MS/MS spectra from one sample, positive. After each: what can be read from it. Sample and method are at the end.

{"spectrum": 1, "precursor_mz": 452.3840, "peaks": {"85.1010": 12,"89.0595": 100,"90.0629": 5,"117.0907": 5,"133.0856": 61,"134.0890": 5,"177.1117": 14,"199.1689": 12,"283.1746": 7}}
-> By mass alone: 133.0856 C6H13O3+, 89.0595 C4H9O2+, 85.1010 C6H13+. Often a marker: 133.0856 (polyethylene glycol unit), 89.0595 (polyethylene glycol unit); isomers are possible.

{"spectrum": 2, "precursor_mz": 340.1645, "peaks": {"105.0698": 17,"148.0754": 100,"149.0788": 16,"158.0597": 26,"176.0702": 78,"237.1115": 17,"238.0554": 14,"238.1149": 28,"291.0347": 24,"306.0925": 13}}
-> [M+H]+ of C19H21N3O3; a weak lead is CN(C)c1ccc(C(=O)NCc2ccc(C=CC(=O)NO)cc2)cc1 or something close to it.
Candidates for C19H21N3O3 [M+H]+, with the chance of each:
CN(C)c1ccc(C(=O)NCc2ccc(C=CC(=O)NO)cc2)cc1: 35%
not listed: 65%
Assigned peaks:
m/z 176.0702 C10H10NO2+
m/z 158.0597 C10H8NO+
m/z 148.0754 C9H10NO+
m/z 105.0698 C8H9+

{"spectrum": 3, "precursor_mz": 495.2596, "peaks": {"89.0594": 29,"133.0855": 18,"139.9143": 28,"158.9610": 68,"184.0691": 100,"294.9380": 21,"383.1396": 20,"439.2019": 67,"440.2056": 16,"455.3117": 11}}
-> By mass alone: 133.0855 C6H13O3+, 89.0594 C4H9O2+. Often a marker: 133.0855 (polyethylene glycol unit), 89.0594 (polyethylene glycol unit); isomers are possible.

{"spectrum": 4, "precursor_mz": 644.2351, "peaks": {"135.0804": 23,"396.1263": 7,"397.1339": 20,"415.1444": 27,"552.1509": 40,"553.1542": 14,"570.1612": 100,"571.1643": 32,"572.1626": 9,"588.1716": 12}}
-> Mass differences fit C4H8 to 588.1716. By mass alone: 135.0804 C9H11O+.

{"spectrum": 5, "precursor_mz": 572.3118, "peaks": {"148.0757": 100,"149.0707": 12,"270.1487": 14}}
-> Candidate ion formulas, none certain: C34H42N3O5+, score 0.44.

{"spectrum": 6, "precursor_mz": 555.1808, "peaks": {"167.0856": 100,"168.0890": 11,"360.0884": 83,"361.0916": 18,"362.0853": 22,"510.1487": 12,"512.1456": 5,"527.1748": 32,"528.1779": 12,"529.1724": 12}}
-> Ion formula probably C32H24ClN8+.
Candidates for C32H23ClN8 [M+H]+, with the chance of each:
Nc1ncnc2c1c(-c1ccc(Cl)cc1)nn2-c1cccc(-c2cnnn2Cc2cccc(-c3ccccc3)c2)c1: 44%
not listed: 56%
Assigned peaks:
m/z 362.0853 C26H15Cl+•
m/z 360.0884 C19H13ClN6+•
m/z 167.0856 C13H11+

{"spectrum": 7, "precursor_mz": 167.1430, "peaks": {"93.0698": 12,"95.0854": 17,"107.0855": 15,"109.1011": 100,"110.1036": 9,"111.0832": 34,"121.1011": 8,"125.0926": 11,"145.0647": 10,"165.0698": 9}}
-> C11H19O+; most likely C11H18O as [M+H]+. No structure assigned.
Assigned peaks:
m/z 121.1011 C9H13+ loss of C2H6O
m/z 109.1011 C8H13+ loss of C3H6O
m/z 107.0855 C8H11+ loss of C3H8O
m/z 95.0854 C7H11+ loss of C4H8O
m/z 93.0698 C7H9+ loss of C4H10O

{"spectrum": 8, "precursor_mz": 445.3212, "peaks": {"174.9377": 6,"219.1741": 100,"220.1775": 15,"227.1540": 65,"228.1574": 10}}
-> Candidate ion formulas, none certain: C30H41N2O+, score 0.51. Top candidate: [M+H]+ of C30H40N2O. If C30H41N2O+: fragments: 227.1540 C15H19N2+, 219.1741 C15H23O+.

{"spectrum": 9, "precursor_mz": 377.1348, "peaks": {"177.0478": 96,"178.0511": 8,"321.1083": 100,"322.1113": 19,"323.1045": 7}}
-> Candidate ion formulas, none certain: C19H25N2O2S2+, score 0.43.

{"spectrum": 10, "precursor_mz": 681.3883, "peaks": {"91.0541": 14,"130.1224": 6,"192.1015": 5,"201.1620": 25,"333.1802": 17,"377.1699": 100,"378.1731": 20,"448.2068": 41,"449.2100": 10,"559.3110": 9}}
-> By mass alone: 130.1224 C7H16NO+, 91.0541 C7H7+.

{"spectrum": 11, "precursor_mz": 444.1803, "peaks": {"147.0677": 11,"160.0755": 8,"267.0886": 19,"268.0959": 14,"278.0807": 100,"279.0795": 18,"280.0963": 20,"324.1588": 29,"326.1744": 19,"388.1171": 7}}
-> Ion formula probably C27H26NO5+.
Assigned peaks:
m/z 388.1171 C23H18NO5+ loss of C4H8
m/z 324.1588 C20H22NO3+
m/z 280.0963 C17H14NO3+
m/z 279.0795 C21H11O+
m/z 278.0807 C17H12NO3+
m/z 268.0959 C16H14NO3+
m/z 267.0886 C16H13NO3+•
m/z 160.0755 C10H10NO+
m/z 147.0677 C9H9NO+•

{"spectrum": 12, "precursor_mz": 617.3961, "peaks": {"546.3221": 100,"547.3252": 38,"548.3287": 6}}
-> C39H49N6O+; most likely C39H48N6O as [M+H]+. No structure assigned. Likely class: Benzene and substituted derivatives.
Candidates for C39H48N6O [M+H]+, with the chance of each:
Cc1ccc(C(=CCN2CCCC2)c2cccc(C=CCN(C(=O)CC(C)n3c(C)nc4cnccc43)C3CCCCC3)n2)cc1: 26%
Cc1ccc(C(=CCN2CCCC2)c2cccc(C=CCN(C(=O)CCCn3c(C)nc4cnccc43)C3CCCCC3)n2)cc1: 10%
Cc1ccc(C(=CCN2CCCC2)c2cccc(CC=CN(C(=O)CC(C)n3c(C)nc4cnccc43)C3CCCCC3)n2)cc1: 5%
Cc1ccc(C(=CCN2CCCC2)c2cccc(CC=CN(C(=O)CCCn3c(C)nc4cnccc43)C3CCCCC3)n2)cc1: 3%
not listed: 56%
Assigned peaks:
m/z 546.3221 C35H40N5O+ loss of C4H9N

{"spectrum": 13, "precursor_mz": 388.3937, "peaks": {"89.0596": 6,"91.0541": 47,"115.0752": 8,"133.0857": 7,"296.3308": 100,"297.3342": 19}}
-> Candidate ion formulas, none certain: C27H50N+, score 0.54. If C27H50N+: assigned ions: 296.3308 C20H42N+, 91.0541 C7H7+.

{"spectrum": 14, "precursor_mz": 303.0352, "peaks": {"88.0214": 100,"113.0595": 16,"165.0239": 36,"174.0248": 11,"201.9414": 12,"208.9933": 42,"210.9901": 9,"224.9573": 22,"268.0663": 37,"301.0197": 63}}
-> Likely SKI II, Oc1ccc(Nc2nc(-c3ccc(Cl)cc3)cs2)cc1 or a close isomer (C15H11ClN2OS, [M+H]+). Likely class: Benzene and substituted derivatives.
Candidates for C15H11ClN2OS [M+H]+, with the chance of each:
SKI II, Oc1ccc(Nc2nc(-c3ccc(Cl)cc3)cs2)cc1: 43%
3-[[4-(4-chlorophenyl)-1,3-thiazol-2-yl]amino]phenol, Oc1cccc(Nc2nc(-c3ccc(Cl)cc3)cs2)c1: 6%
not listed: 51%
Assigned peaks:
m/z 268.0663 C15H12N2OS+•
m/z 208.9933 C9H6ClN2S+ loss of C6H6O
m/z 174.0248 C9H6N2S+•
m/z 88.0214 C3H6NS+

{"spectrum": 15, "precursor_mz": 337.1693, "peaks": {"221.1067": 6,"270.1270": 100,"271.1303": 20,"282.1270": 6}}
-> Candidate ion formulas, none certain: C24H21N2+, score 0.51; C16H25N4O2S+, score 0.28. If C24H21N2+: assigned ions: 282.1270 C21H16N+, 270.1270 C20H16N+, 221.1067 C15H13N2+.

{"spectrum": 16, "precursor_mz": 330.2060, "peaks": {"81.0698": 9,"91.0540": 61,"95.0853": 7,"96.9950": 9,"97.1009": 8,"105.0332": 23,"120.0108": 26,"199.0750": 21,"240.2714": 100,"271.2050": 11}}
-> C20H28NO3+; most likely C20H24O3 as [M+NH4]+. No structure assigned.

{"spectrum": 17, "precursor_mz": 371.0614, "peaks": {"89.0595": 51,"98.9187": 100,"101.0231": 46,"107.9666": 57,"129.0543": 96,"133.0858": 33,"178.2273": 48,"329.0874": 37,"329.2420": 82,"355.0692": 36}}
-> By mass alone: 133.0858 C6H13O3+, 129.0543 C6H9O3+, 101.0231 C4H5O3+, 89.0595 C4H9O2+. Often a marker: 133.0858 (polyethylene glycol unit), 89.0595 (polyethylene glycol unit); isomers are possible.

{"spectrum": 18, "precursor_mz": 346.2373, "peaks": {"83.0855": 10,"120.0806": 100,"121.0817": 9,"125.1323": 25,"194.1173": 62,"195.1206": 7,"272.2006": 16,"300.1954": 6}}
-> Likely CCOC(=O)C(Cc1ccccc1)NC(=O)C1CCC(C(C)C)CC1 (C21H31NO3, [M+H]+). Likely class: Carboxylic acids and derivatives.
Candidates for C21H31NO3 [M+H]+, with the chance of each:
CCOC(=O)C(Cc1ccccc1)NC(=O)C1CCC(C(C)C)CC1: 80%
not listed: 20%
Assigned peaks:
m/z 300.1954 C19H26NO2+ loss of C2H6O
m/z 272.2006 C18H26NO+ loss of C3H6O2
m/z 194.1173 C11H16NO2+
m/z 125.1323 C9H17+
m/z 120.0806 C8H10N+ phenylalanine immonium
m/z 83.0855 C6H11+

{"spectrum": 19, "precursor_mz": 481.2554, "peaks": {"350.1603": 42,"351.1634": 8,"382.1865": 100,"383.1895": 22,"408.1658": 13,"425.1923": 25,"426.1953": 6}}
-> C25H33N6O4+; most likely C25H32N6O4 as [M+H]+. No structure assigned.
Assigned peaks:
m/z 425.1923 C21H25N6O4+ loss of C4H8
m/z 408.1658 C21H22N5O4+ loss of C4H11N
m/z 382.1865 C20H24N5O3+ loss of C5H9NO
m/z 350.1603 C19H20N5O2+

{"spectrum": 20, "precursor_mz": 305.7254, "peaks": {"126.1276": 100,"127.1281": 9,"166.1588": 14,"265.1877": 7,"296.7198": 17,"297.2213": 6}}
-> Not annotated.

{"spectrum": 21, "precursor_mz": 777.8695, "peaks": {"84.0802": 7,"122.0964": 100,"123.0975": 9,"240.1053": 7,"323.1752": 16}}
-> By mass alone: 122.0964 C8H12N+, 84.0802 C5H10N+.

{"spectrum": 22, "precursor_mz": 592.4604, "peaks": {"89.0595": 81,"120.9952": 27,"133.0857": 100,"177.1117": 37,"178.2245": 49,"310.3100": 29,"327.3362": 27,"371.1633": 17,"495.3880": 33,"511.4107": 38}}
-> Ion formula probably C32H66NO6S+.
Assigned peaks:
m/z 310.3100 C20H40NO+
m/z 120.9952 C3H5O3S+

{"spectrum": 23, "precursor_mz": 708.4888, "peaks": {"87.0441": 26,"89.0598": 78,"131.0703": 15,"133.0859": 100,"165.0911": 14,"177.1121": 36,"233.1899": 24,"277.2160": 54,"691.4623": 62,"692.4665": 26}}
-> [M+NH4]+ of C36H66O12; best candidate, uncertain: Octoxynol-11, CC(C)(C)CC(C)(C)c1ccc(OCCOCCOCCOCCOCCOCCOCCOCCOCCOCCOCCO)cc1.
Candidates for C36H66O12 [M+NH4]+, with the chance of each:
Octoxynol-11, CC(C)(C)CC(C)(C)c1ccc(OCCOCCOCCOCCOCCOCCOCCOCCOCCOCCOCCO)cc1: 50%
CCCCCCCCc1ccc(OCCOCCOCCOCCOCCOCCOCCOCCOCCOCCOCCO)cc1: 11%
not listed: 39%
Assigned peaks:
m/z 691.4623 C36H67O12+ loss of NH3
m/z 277.2160 C18H29O2+
m/z 233.1899 C16H25O+
m/z 177.1121 C8H17O4+
m/z 165.0911 C10H13O2+
m/z 133.0859 C6H13O3+
m/z 131.0703 C6H11O3+
m/z 89.0598 C4H9O2+
m/z 87.0441 C4H7O2+

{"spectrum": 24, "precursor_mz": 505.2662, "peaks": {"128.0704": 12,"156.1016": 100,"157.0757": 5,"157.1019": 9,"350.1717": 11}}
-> By mass alone: 156.1016 C8H14NO2+, 128.0704 C6H10NO2+.

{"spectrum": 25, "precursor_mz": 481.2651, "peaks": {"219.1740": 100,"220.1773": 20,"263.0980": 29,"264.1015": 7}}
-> The ion is C33H38OP+.

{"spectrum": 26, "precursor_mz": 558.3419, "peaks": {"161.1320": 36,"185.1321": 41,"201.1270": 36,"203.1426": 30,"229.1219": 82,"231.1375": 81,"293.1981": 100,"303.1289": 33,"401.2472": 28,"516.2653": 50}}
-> Ion formula probably C32H48NO7+.
Assigned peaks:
m/z 293.1981 C17H27NO3+•
m/z 231.1375 C15H19O2+
m/z 229.1219 C15H17O2+
m/z 203.1426 C14H19O+
m/z 201.1270 C14H17O+
m/z 185.1321 C14H17+
m/z 161.1320 C12H17+

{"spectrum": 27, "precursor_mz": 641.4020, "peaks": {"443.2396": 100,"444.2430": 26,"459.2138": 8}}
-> Ion formula probably C36H58NaO8+.
Assigned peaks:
m/z 443.2396 C24H36NaO6+

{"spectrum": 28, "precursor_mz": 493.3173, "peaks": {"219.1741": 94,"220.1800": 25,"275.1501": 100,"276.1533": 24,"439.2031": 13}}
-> Candidate ion formulas, none certain: C29H41N4O3+, score 0.17.

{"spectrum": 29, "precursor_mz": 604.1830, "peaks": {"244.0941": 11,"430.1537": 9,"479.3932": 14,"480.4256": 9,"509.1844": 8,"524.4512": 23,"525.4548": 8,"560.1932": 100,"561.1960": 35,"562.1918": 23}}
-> Ion formula probably C28H31N5NaO7S+.
Assigned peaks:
m/z 560.1932 C27H31N5NaO5S+ loss of CO2
m/z 509.1844 C26H29N4O5S+ loss of C2H2NNaO2
m/z 430.1537 C20H24N5O4S+
m/z 244.0941 C12H15NNaO3+

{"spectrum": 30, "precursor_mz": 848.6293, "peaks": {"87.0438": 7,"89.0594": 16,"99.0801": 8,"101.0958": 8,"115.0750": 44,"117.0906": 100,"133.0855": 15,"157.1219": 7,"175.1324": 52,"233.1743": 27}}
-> Likely CC(O)COC(C)COC(C)COC(C)COC(C)COC(C)COC(C)COC(C)COC(C)COC(C)COC(C)COC(C)COC(C)COC(C)CO (C42H86O15, [M+NH4]+). Likely class: Organooxygen compounds.
Candidates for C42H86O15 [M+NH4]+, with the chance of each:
CC(O)COC(C)COC(C)COC(C)COC(C)COC(C)COC(C)COC(C)COC(C)COC(C)COC(C)COC(C)COC(C)COC(C)CO: 76%
not listed: 24%
Assigned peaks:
m/z 233.1743 C12H25O4+
m/z 175.1324 C9H19O3+
m/z 157.1219 C9H17O2+
m/z 133.0855 C6H13O3+
m/z 117.0906 C6H13O2+
m/z 115.0750 C6H11O2+
m/z 101.0958 C6H13O+
m/z 99.0801 C6H11O+
m/z 89.0594 C4H9O2+
m/z 87.0438 C4H7O2+
